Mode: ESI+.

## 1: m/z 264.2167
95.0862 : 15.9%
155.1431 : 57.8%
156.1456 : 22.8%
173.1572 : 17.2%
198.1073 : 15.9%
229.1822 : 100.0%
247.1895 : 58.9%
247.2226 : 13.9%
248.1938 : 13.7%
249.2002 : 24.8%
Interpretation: Best ion formula, uncertain: C13H30NO4+. RT 5.2 min.

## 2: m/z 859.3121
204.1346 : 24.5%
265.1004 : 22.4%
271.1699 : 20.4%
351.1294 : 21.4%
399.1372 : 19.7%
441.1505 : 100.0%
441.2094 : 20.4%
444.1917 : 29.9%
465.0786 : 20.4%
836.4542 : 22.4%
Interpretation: [2M+Na]+ of C22H26O8; best candidate, uncertain: syringaresinol, COc1cc(C2OCC3C(c4cc(OC)c(O)c(OC)c4)OCC23)cc(OC)c1O. This ion alone may not settle the call. (p = 0.50). RT 3.7 min.
Peaks: 271.1699 = C18H23O2+; 351.1294 = C14H23O10+

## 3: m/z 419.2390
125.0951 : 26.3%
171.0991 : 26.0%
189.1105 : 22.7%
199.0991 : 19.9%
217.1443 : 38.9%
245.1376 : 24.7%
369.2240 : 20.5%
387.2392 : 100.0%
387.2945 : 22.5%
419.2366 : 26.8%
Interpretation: Formula: undetermined. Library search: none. RT 4.3 min.

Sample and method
Organism or sample type: Homo sapiens
Mass spectrometer: maXis
Treatment: common beauty products applied
Material: skin swab, Arm
Clinical group: healthy
Time: week 5.5
Method: C18 positive ESI, maXis Q-TOF
Study: BP-Microbiome Skin samples 12 volunteers
